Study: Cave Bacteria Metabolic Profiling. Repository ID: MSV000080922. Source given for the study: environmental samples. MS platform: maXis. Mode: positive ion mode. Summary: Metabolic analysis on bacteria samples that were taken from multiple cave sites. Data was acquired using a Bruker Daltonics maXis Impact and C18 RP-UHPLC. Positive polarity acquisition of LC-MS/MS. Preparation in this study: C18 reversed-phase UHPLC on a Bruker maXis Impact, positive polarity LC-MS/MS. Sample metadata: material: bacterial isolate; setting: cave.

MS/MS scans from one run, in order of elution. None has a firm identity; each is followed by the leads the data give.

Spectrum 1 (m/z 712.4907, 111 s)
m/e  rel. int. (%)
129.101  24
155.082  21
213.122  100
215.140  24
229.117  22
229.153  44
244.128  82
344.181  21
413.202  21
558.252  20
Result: Formula: undetermined. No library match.

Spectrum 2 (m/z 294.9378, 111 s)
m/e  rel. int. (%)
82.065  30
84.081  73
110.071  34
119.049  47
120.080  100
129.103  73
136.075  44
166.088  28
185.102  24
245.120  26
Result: Fragments with one fitting formula: 84.081 C5H10N+. Often a marker: 84.081 (lysine or pipecolate immonium); isomers are possible. Formula: undetermined. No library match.

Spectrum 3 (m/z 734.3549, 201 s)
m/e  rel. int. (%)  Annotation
166.086  11
217.134  7  C13H17N2O+
244.129  39
245.129  12
247.111  17
341.182  100
342.185  20
420.158  6
488.250  18
489.253  6
Result: C34H52N7O9S+; most likely C34H51N7O9S as [M+H]+. No structure assigned.

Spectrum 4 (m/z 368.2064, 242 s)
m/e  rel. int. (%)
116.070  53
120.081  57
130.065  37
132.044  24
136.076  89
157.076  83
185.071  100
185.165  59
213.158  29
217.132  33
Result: Fragments with one fitting formula: 116.070 C5H10NO2+. Formula: undetermined. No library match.

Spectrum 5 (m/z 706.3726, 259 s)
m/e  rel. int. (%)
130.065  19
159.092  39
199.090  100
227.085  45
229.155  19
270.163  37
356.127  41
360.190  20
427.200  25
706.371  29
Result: Formula: undetermined. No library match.

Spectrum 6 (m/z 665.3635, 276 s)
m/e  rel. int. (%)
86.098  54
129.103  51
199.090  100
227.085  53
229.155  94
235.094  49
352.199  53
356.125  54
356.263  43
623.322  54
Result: Losses from the precursor: C3H6 to 623.322. Fragments with one fitting formula: 86.098 C5H12N+. Often a marker: 86.098 (leucine or isoleucine immonium); isomers are possible. Formula: undetermined. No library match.

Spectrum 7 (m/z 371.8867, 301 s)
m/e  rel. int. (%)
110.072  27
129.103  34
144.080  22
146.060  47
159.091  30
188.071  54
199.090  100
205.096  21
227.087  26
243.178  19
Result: Formula: undetermined. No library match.

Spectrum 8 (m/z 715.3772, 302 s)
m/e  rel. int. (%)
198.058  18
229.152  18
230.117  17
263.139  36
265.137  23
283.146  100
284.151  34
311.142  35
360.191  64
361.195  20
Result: Formula: undetermined. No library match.

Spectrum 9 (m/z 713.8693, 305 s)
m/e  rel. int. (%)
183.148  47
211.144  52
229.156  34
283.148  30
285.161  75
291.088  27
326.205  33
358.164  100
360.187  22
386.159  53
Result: Formula: undetermined. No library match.

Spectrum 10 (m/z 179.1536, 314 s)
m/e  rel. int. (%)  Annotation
80.054  9
82.066  12  C5H8N+
118.067  10
121.074  43
122.084  100
123.090  81  C7H11N2+
135.090  21  C8H11N2+
136.096  13
148.057  11
179.155  28  C11H19N2+ precursor
Result: C11H19N2+; most likely C11H18N2 as [M+H]+. No structure assigned. A better scan would help confirm this.
Structure candidates for C11H18N2 [M+H]+, most likely first: Cc1cnc(C)c(CCC(C)C)n1: 19%; 2,5-Dimethyl-3-(2-methylbutyl)pyrazine, CCC(C)Cc1nc(C)cnc1C: 5%; 2,3-dimethyl-5-(2-methylbutyl)pyrazine, CCC(C)Cc1cnc(C)c(C)n1: 3%; none of these: 73%

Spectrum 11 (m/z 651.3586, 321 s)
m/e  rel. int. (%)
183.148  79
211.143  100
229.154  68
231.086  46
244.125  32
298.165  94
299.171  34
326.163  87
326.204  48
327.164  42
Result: Formula: undetermined. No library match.

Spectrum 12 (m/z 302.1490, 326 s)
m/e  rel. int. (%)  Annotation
173.069  61  C10H9N2O+
200.081  25  C11H10N3O+
201.065  53  C11H9N2O2+
212.080  49  C12H10N3O+
226.093  25
239.116  24  C15H15N2O+
240.073  34
254.089  31
255.100  100
284.138  78  C16H18N3O2+
Result: C16H20N3O3+; most likely C16H19N3O3 as [M+H]+. No structure assigned. A better scan would help confirm this.
Structure candidates for C16H19N3O3 [M+H]+, most likely first: CCC(C)C1(O)NC(=O)C(C)n2c1nc1ccccc1c2=O (in silico): 10%; none of these: 90%

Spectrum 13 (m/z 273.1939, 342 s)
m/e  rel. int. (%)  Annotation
96.092  4
99.987  7
120.079  4
143.072  6
144.081  100  C10H10N+
145.084  19
145.109  4
206.997  4
256.164  5
256.263  6
Result: C17H25N2O+; most likely C17H24N2O as [M+H]+. No structure assigned. Class: Indoles and derivatives.
Structure candidates for C17H24N2O [M+H]+, most likely first: C7:0 Tryptamine, CCCCCCC(=O)NCCc1c[nH]c2ccccc12 (in silico): 11%; CC(C)(C)CCC(=O)NCCc1c[nH]c2ccccc12 (in silico): 3%; none of these: 86%

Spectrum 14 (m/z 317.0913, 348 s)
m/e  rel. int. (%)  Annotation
145.099  10
148.103  9
242.082  15
243.091  27  C17H11N2+
244.092  9
271.086  100  C18H11N2O+
272.087  20
289.097  31  C18H13N2O2+
290.101  10
299.081  10  C19H11N2O2+
Result: Tentative composition C19H13N2O3+.

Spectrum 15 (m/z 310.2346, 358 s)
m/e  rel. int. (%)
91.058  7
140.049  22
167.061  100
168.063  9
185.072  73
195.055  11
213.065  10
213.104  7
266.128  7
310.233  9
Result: Tentative composition C16H33NNaO3+. This ion alone may not settle the call. Some main peaks are unassigned, so the spectrum may be mixed.
